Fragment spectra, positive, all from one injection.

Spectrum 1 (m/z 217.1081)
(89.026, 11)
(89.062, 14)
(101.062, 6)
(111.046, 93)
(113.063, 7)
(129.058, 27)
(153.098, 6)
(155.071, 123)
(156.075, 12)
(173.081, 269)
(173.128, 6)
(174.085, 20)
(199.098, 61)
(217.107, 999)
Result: Tentative composition C10H17O5+. Another ion of the same compound would help confirm this. Confidence 0.89. RT = 158 s.
Fragment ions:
- 217.107: C10H17O5+ (precursor)
- 199.098: C10H15O4+ (loss of H2O)
- 173.081: C8H13O4+ (loss of C2H4O)
- 155.071: C8H11O3+ (loss of C2H6O2)
- 111.046: C6H7O2+
- 89.062: C4H9O2+

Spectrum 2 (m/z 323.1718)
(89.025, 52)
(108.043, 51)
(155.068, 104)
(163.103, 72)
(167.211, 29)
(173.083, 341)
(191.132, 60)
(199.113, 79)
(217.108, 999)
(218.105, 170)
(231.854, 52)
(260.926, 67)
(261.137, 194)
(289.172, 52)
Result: Tentatively bis[2-(2-hydroxyethoxy)ethyl] hexanedioate, O=C(CCCCC(=O)OCCOCCO)OCCOCCO (C14H26O8, [M+H]+). Class: Fatty Acyls. A better scan would help confirm this. Confidence 0.68. RT = 160 s.
Structure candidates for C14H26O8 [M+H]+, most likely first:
- bis[2-(2-hydroxyethoxy)ethyl] hexanedioate, O=C(CCCCC(=O)OCCOCCO)OCCOCCO, p=68%
- none of these, p=32%
Fragment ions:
- 217.108: C10H17O5+
- 173.083: C8H13O4+
- 89.025: C3H5O3+

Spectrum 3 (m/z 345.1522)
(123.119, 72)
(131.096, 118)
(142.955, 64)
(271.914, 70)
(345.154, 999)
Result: The ion is C14H26NaO8+. Another ion of the same compound would help confirm this. RT = 160 s

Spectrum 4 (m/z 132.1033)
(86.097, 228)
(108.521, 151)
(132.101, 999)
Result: C6H14NO2+; most likely C6H13NO2 as [M+H]+. No structure assigned. Class: Carboxylic acids and derivatives. A better scan would help confirm this. Confidence 0.92. RT = 172 s.
Structure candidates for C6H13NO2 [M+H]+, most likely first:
- Leucine, CC(C)CC(N)C(=O)O, p=44%
- Isoleucine, CCC(C)C(N)C(=O)O, p=9%
- none of these, p=47%
Fragment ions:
- 132.101: C6H14NO2+ (precursor)
- 86.097: C5H12N+ (loss of CH2O2)

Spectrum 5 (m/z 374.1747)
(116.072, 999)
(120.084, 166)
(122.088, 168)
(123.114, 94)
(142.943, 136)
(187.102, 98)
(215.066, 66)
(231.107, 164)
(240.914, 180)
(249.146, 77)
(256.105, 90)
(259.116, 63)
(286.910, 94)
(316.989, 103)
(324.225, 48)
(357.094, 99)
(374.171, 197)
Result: [M+H]+ of C19H23N3O5; a weak lead is O=C1CCC(C(=O)NC(Cc2ccccc2)C(=O)N2CCCC2C(=O)O)N1 or something close to it. A better scan would help confirm this. Confidence 0.55. RT = 174 s.
Structure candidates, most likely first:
- O=C1CCC(C(=O)NC(Cc2ccccc2)C(=O)N2CCCC2C(=O)O)N1 as [M+H]+, p=55%
- Glu-Phe-Pro, NC(CCC(=O)O)C(=O)NC(Cc1ccccc1)C(=O)N1CCCC1C(=O)O as [M+H-H2O]+, p=7%
- none of these, p=38%
Fragment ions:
- 374.171: C19H24N3O5+ (precursor)
- 215.066: C8H11N2O5+
- 116.072: C5H10NO2+

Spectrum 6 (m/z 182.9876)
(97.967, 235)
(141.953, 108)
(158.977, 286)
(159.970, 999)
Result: Likely inorganic or metal-containing ion. A better scan would help confirm this. Confidence 0.78. RT = 175 s

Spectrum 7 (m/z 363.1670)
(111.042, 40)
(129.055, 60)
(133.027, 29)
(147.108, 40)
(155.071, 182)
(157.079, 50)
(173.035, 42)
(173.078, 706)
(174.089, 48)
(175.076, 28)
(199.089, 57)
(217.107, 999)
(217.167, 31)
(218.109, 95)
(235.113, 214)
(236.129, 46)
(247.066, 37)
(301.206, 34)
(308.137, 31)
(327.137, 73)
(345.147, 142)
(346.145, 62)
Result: Tentatively O=C(O)CCCCC(=O)OCCOCCOC(=O)CCCCC(=O)O (C16H26O9, [M+H]+). Class: Carboxylic acids and derivatives. A better scan would help confirm this. Confidence 0.52. RT = 194 s.
Structure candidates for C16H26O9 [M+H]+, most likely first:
- O=C(O)CCCCC(=O)OCCOCCOC(=O)CCCCC(=O)O, p=52%
- none of these, p=48%
Fragment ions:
- 217.107: C10H17O5+
- 155.071: C8H11O3+
- 129.055: C6H9O3+

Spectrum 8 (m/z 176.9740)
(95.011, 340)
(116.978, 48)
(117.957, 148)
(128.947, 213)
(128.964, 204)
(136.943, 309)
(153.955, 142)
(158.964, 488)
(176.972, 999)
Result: Likely inorganic or metal-containing ion. A better scan would help confirm this. Confidence 0.76. RT = 196 s

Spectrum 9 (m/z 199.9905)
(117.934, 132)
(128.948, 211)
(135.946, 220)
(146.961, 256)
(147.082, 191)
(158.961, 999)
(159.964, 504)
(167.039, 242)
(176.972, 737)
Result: Likely inorganic or metal-containing ion. Confidence 0.80. RT = 225 s

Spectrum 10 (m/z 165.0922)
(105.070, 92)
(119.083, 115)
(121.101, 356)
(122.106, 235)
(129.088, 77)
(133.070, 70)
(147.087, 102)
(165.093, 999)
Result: C10H13O2+; most likely C10H12O2 as [M+H]+. No structure assigned. RT = 231 s

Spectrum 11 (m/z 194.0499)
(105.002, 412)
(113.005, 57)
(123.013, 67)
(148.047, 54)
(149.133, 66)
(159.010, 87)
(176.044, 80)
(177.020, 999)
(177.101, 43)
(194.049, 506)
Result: Tentative composition C6H12NO4S+. A better scan would help confirm this. RT = 235 s

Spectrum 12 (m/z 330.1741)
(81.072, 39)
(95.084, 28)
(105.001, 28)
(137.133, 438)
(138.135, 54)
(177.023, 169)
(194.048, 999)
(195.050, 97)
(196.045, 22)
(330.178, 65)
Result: C16H28NO4S+; most likely C16H27NO4S as [M+H]+. No structure assigned. Confidence 0.78. RT = 237 s.
Structure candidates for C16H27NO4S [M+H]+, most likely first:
- CC1(C)C2CCC1(C)C(OC(=O)CCSCC(N)C(=O)O)C2 (in silico), p=15%
- none of these, p=85%
Fragment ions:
- 330.178: C16H28NO4S+ (precursor)
- 194.048: C6H12NO4S+
- 177.023: C6H9O4S+
- 137.133: C10H17+

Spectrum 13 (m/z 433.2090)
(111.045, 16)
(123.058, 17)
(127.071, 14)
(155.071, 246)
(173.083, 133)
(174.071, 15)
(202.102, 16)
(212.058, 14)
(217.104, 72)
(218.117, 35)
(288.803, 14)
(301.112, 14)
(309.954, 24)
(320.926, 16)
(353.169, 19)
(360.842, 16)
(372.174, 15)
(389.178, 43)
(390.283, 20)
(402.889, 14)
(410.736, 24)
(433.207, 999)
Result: Tentatively 1,4,7,14,17,20-hexaoxacyclohexacosane-8,13,21,26-tetrone, O=C1CCCCC(=O)OCCOCCOC(=O)CCCCC(=O)OCCOCCO1 (C20H32O10, [M+H]+). Class: Carboxylic acids and derivatives. A better scan would help confirm this. Confidence 0.60. RT = 241 s.
Structure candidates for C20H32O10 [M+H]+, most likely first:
- 1,4,7,14,17,20-hexaoxacyclohexacosane-8,13,21,26-tetrone, O=C1CCCCC(=O)OCCOCCOC(=O)CCCCC(=O)OCCOCCO1, p=60%
- none of these, p=40%
Fragment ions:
- 433.207: C20H33O10+ (precursor)
- 389.178: C18H29O9+ (loss of C2H4O)
- 217.104: C17H13+
- 173.083: C8H13O4+
- 155.071: C8H11O3+
- 111.045: C6H7O2+

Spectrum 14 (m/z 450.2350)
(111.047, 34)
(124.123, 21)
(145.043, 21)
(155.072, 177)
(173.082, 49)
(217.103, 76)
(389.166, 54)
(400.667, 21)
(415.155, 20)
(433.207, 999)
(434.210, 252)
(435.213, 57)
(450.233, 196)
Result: Tentatively 1,4,7,14,17,20-hexaoxacyclohexacosane-8,13,21,26-tetrone, O=C1CCCCC(=O)OCCOCCOC(=O)CCCCC(=O)OCCOCCO1 (C20H32O10, [M+NH4]+). Class: Carboxylic acids and derivatives. Confidence 0.70. RT = 241 s.
Structure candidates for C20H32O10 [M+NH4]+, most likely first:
- 1,4,7,14,17,20-hexaoxacyclohexacosane-8,13,21,26-tetrone, O=C1CCCCC(=O)OCCOCCOC(=O)CCCCC(=O)OCCOCCO1, p=70%
- none of these, p=30%
Fragment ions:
- 450.233: C20H36NO10+ (precursor)
- 433.207: C20H33O10+ (loss of NH3)
- 217.103: C17H13+
- 173.082: C8H13O4+
- 155.072: C8H11O3+

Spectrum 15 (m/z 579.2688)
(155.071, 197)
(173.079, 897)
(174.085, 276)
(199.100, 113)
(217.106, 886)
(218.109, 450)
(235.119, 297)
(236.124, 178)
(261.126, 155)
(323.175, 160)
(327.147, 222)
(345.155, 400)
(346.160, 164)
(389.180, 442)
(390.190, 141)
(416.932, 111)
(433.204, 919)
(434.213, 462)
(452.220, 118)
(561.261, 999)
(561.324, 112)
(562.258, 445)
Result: Tentative composition C26H43O14+. A better scan would help confirm this. Confidence 0.70. RT = 242 s.
Structure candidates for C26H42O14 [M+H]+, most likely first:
- O=C(O)CCCCC(=O)OCCOCCOC(=O)CCCCC(=O)OCCOCCOC(=O)CCCCC(=O)O (in silico), p=11%
- none of these, p=89%
Fragment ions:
- 561.261: C26H41O13+ (loss of H2O)
- 433.204: C20H33O10+
- 389.180: C18H29O9+
- 345.155: C16H25O8+
- 327.147: C16H23O7+
- 323.175: C14H27O8+
- 261.126: C19H17O+
- 235.119: C10H19O6+
- 217.106: C10H17O5+
- 155.071: C8H11O3+

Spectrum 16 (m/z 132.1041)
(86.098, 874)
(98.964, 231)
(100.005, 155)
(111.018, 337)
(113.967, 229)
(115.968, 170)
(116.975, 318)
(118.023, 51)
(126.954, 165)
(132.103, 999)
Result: The ion is C6H14NO2+. A better scan would help confirm this. RT = 246 s

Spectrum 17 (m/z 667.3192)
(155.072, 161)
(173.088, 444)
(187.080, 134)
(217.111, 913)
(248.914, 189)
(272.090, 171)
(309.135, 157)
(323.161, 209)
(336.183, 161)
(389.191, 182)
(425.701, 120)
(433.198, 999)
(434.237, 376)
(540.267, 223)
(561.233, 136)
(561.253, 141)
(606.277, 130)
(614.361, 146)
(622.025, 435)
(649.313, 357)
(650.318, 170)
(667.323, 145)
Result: Tentative composition C30H51O16+. A better scan would help confirm this. RT = 249 s

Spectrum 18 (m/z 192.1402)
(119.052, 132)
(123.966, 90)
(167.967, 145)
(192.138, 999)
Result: Tentative composition C12H18NO+. RT = 250 s

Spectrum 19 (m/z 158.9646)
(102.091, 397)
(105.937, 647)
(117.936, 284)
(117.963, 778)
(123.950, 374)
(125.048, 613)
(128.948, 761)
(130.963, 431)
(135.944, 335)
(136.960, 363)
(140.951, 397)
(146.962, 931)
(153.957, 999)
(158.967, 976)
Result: Likely inorganic or metal-containing ion. A better scan would help confirm this. Confidence 0.74. RT = 259 s

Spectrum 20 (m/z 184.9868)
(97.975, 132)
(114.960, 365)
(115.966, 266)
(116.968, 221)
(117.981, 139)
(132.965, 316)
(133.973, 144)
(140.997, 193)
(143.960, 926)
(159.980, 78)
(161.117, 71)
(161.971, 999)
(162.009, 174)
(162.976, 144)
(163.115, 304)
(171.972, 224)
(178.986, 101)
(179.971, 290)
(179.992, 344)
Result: Likely inorganic or metal-containing ion. A better scan would help confirm this. Confidence 0.78. RT = 260 s

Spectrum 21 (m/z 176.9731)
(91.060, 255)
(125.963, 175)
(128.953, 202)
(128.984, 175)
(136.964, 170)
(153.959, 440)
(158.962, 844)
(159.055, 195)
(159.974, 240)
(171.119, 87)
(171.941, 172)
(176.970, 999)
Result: Tentatively Medronic acid, O=P(O)(O)CP(=O)(O)O (CH6O6P2, [M+H]+). RT = 265 s

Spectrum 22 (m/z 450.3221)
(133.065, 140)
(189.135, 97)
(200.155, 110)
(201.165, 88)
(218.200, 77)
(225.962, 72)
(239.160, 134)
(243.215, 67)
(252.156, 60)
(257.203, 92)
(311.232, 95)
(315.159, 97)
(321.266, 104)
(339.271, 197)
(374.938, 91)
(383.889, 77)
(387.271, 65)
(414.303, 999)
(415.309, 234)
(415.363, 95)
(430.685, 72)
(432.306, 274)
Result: C26H44NO5+; most likely C26H43NO5 as [M+H]+. No structure assigned. Class: Steroids and steroid derivatives. Confidence 0.99. RT = 285 s.
Structure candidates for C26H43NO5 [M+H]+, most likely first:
- glycodeoxycholic acid, CC(CCC(=O)NCC(=O)O)C1CCC2C3CCC4CC(O)CCC4(C)C3CC(O)C12C, p=30%
- Glycohyodeoxycholic acid, CC(CCC(=O)NCC(=O)O)C1CCC2C3CC(O)C4CC(O)CCC4(C)C3CCC12C, p=8%
- none of these, p=62%
Fragment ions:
- 414.303: C26H40NO3+ (loss of 2 H2O)
- 339.271: C24H35O+
- 321.266: C17H37O5+
- 243.215: C18H27+
- 201.165: C15H21+
- 133.065: C9H9O+

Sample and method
Organism or sample type: Homo sapiens
Instrument: maXis
Preparation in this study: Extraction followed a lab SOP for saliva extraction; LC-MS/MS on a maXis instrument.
Study design: Cultures of human cells and their media were analysed by LC-MS on a maXis instrument.
This injection: material: cell culture; method: maXis
Study: Human cell cultures
Keywords: cell cultures, media
